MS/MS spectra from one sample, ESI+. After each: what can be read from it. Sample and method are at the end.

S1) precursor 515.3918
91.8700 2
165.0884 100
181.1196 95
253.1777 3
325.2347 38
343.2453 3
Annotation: Tentative formulas, best first: C27H56NaO7+ (score 0.61, explains 89%). The first would be C27H56O7 as [M+Na]+. If C27H56NaO7+: fragment formulas: 325.2347 C17H34NaO4+, 181.1196 C9H18NaO2+. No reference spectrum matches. Elutes at 6.9 min.

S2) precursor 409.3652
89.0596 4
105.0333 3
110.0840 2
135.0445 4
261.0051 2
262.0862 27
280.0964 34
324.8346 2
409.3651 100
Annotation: Composition C24H50NaO3+; not identified further. Another ion of the same compound would help confirm this. Elutes at 7.0 min.

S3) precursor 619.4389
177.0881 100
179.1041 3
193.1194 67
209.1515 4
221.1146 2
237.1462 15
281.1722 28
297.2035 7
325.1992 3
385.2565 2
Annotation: Tentative formulas, best first: C31H64NaO10+ (score 0.34, explains 84%). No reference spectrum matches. Elutes at 7.2 min.

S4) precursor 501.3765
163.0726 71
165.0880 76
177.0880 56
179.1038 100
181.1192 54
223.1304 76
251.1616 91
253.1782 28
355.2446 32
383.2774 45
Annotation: Tentative formulas, best first: C26H54NaO7+ (score 0.21, explains 90%). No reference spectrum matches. Elutes at 7.2 min.

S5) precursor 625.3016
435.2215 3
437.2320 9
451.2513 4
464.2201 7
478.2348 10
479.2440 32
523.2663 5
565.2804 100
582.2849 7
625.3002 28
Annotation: Likely formula C36H40N4O6 ([M+H]+, ion C36H41N4O6+). Confidence 0.79. Elutes at 7.3 min.
Fragment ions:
- m/z 479.2440 C30H31N4O2+
- m/z 565.2804 C34H37N4O4+ (loss of C2H4O2)
- m/z 625.3002 C36H41N4O6+ (precursor)
Structure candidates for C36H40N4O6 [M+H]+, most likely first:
- 0.30 CCC1c2cc3[nH]c4c(c3C)C(=O)C(C(=O)OC)c4c3nc(cc4[nH]c(cc(n2)C1C)c(C(C)=O)c4C)C(C)C3CCC(=O)OC
- 0.13 CCC1=C(C)c2cc3[nH]c(cc4nc(c5c6[nH]c(cc1n2)c(C)c6=C(O)C5(C)C(=O)OC)C(CCC(=O)OC)C4C)c(C)c3=CO
- 0.05 C=CC1=Cc2cc3nc(c(COC(C)=O)c4[nH]c(cc5[nH]c(cc1n2)c(C)c5CC)c(C)c4C(=O)OC)C(CCC(=O)OC)C3C
- 0.04 COC(=O)CCc1c(C)c2cc3nc(cc4nc(cc5[nH]c(cc5C)cc1[nH]2)C(C)=C4CCOC(C)=O)C(C)=C3CCOC(C)=O
- 0.48 something else

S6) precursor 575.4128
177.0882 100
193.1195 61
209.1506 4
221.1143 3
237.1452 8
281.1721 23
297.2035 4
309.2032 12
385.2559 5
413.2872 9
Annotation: Formula: undetermined. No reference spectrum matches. Elutes at 7.4 min.

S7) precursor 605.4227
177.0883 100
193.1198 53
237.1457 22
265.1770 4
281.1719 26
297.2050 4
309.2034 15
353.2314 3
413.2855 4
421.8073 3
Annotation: Tentative formulas, best first: C30H62NaO10+ (score 0.15, explains 91%). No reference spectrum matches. Elutes at 7.4 min.

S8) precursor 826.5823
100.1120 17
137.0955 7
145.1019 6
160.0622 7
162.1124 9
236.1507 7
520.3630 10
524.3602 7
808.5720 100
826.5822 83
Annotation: Neutral losses: H2O to 808.5720. Small ions: 162.1124 C7H16NO3+, 100.1120 C6H14N+. Formula: undetermined. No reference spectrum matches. Elutes at 7.5 min.

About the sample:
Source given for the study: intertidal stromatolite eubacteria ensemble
MS platform: Q Exactive
Preparation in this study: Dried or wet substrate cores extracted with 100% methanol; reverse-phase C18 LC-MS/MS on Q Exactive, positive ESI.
Core depth: top
Method: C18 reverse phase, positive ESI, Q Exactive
Extract: methanol (100%)
Material: stromatolite substrate core
Study: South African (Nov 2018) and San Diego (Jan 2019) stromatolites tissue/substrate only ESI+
